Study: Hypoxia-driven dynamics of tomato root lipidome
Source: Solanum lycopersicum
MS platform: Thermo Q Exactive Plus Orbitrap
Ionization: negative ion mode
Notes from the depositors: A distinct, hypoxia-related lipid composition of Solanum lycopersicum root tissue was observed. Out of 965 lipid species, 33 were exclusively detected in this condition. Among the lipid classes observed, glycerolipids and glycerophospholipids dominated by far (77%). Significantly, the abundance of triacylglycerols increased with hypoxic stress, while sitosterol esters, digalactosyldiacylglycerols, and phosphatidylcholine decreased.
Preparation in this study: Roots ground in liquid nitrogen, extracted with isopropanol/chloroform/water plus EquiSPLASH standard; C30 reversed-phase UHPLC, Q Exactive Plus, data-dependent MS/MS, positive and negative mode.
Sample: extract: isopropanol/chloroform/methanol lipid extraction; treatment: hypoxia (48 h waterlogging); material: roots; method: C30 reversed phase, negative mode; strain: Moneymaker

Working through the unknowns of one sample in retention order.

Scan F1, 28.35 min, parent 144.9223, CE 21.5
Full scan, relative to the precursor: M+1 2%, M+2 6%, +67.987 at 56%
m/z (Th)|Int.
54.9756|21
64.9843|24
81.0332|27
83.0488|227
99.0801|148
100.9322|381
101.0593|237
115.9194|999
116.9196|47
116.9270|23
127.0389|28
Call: Likely inorganic or metal-containing ion. (p = 0.80)

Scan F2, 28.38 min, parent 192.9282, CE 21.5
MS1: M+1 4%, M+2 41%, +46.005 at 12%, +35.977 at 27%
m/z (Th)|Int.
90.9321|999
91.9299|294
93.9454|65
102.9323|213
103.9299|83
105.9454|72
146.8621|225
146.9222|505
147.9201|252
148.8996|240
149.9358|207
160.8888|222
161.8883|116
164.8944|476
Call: Likely inorganic or metal-containing ion. (p = 0.80)

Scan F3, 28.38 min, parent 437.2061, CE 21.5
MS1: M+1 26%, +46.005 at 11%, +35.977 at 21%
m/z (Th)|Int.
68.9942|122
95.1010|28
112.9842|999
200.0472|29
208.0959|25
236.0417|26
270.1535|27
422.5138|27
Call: Best ion formula, uncertain: C23H30N2NaO5-. Another ion of the same compound would help confirm this.

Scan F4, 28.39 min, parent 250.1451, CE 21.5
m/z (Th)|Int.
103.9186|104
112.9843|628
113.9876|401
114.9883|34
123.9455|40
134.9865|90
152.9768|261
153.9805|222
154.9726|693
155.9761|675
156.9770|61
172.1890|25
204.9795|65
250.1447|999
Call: Likely inorganic or metal-containing ion. (p = 0.80) The spectrum may be mixed.

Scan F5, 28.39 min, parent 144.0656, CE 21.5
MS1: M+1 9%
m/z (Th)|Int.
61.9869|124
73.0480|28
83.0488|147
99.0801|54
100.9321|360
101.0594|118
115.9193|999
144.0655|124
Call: Likely inorganic or metal-containing ion. (p = 0.80)

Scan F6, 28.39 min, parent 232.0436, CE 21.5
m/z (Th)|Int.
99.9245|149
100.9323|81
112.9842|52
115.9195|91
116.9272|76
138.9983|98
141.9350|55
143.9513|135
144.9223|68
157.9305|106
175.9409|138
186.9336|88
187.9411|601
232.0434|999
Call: Likely inorganic or metal-containing ion. (p = 0.80) The spectrum may be mixed.

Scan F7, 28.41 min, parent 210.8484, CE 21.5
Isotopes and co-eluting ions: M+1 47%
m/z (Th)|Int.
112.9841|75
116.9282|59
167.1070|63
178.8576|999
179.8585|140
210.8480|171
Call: Likely inorganic or metal-containing ion. (p = 0.80)

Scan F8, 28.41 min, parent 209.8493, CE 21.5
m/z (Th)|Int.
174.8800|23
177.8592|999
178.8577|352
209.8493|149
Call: Likely inorganic or metal-containing ion. (p = 0.80)

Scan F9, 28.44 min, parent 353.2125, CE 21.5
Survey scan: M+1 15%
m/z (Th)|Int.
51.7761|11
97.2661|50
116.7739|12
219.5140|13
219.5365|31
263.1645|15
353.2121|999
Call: Best ion formula, uncertain: C23H29O3-. This scan alone may not settle the call.

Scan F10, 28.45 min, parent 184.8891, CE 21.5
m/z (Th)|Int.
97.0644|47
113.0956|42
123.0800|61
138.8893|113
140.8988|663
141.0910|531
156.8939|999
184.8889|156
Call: Neutral losses: CO to 156.8939, CO2 to 140.8988. The spectrum may be mixed.

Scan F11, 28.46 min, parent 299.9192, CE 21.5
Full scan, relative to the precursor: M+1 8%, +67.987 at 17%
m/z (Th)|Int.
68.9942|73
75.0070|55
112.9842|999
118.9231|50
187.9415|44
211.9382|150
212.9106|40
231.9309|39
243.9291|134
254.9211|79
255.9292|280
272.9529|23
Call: Likely inorganic or metal-containing ion. (p = 0.80)

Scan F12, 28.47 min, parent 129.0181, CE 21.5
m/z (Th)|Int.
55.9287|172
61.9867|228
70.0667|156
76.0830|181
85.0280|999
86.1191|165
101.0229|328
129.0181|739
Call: Neutral losses: CO to 101.0229, CO2 to 85.0280. The spectrum may be mixed.

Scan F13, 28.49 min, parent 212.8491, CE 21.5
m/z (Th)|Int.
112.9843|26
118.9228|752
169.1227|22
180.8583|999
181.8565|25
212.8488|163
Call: Likely inorganic or metal-containing ion. (p = 0.80) The spectrum may be mixed.

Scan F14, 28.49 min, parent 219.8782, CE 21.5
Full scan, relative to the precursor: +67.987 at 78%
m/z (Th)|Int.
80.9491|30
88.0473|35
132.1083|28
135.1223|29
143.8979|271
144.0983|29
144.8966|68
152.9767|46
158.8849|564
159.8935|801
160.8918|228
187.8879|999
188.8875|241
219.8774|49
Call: Likely inorganic or metal-containing ion. (p = 0.80)

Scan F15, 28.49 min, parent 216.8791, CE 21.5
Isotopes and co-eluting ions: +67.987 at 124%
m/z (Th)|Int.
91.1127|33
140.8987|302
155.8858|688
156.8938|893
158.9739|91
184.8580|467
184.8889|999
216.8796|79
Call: Likely inorganic or metal-containing ion. (p = 0.80)

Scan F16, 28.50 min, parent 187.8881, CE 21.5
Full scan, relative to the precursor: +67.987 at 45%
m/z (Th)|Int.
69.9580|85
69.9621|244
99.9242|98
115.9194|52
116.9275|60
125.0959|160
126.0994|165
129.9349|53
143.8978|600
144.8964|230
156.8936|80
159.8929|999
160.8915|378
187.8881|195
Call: Likely inorganic or metal-containing ion. (p = 0.80)

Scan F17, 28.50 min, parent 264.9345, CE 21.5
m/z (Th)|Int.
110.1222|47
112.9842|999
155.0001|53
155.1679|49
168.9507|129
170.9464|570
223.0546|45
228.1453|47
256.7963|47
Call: Likely inorganic or metal-containing ion. (p = 0.80)

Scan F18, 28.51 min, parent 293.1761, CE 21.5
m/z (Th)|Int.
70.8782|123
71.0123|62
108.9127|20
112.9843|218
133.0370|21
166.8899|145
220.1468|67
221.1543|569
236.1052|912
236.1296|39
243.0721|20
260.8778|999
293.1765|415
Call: The ion is C17H25O4-. This scan alone may not settle the call. The spectrum may be mixed.

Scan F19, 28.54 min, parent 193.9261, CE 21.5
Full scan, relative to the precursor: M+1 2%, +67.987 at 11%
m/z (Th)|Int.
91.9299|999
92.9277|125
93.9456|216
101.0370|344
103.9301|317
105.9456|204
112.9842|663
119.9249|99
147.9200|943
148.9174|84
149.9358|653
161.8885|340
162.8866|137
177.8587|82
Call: Likely inorganic or metal-containing ion. (p = 0.80)

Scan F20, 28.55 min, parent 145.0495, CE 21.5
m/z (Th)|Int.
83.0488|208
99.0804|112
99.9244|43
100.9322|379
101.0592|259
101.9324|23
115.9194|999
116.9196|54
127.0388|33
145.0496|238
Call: Likely inorganic or metal-containing ion. This scan alone may not settle the call. (p = 0.78) The spectrum may be mixed.

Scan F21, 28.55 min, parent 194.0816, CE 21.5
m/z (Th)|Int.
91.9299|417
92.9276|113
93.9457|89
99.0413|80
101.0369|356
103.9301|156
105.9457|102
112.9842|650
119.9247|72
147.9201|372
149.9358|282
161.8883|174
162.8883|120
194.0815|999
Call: Likely inorganic or metal-containing ion. (p = 0.80) The spectrum may be mixed.

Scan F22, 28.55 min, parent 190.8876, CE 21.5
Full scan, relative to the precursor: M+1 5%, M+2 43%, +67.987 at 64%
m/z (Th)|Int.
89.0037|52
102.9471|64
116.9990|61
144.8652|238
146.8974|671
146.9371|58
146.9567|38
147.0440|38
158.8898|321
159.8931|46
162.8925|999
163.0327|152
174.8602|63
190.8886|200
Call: Likely inorganic or metal-containing ion. (p = 0.80)

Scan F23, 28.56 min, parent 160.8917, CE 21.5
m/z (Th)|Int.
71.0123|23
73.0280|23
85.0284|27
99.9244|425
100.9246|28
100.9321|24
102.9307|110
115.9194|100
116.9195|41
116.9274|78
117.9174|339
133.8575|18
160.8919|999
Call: Likely inorganic or metal-containing ion. (p = 0.80) The spectrum may be mixed.

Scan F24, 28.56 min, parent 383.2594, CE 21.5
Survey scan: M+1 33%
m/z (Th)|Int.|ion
163.1114|20|
207.1382|14|C13H19O2-
337.2173|7|C23H29O2-
383.2592|999|C25H35O3- precursor
Call: Ion C25H35O3-, likely [M-H]- of C25H36O3; structure open. Class: Benzene and substituted derivatives. (p = 0.99)

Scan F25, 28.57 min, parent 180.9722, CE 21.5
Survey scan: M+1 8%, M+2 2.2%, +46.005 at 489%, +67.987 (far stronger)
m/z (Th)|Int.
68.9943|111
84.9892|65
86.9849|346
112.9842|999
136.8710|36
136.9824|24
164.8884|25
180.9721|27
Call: Likely inorganic or metal-containing ion. (p = 0.80)

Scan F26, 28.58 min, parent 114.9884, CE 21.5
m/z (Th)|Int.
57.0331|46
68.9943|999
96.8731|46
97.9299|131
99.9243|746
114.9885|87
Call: Likely inorganic or metal-containing ion. This scan alone may not settle the call. (p = 0.78) The spectrum may be mixed.

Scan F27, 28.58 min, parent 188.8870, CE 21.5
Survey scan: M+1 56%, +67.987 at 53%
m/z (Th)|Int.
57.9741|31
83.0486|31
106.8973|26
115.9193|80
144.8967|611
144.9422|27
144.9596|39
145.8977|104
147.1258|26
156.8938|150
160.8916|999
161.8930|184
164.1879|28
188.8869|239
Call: Likely inorganic or metal-containing ion. (p = 0.80)

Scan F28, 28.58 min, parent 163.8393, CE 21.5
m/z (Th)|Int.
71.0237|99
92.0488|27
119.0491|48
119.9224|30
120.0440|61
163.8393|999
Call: Likely inorganic or metal-containing ion. This scan alone may not settle the call. (p = 0.78)

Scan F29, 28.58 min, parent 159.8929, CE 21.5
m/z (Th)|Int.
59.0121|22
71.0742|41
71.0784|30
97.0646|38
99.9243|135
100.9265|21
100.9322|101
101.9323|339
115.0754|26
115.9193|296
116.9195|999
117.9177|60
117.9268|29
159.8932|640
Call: Likely inorganic or metal-containing ion. (p = 0.80) The spectrum may be mixed.
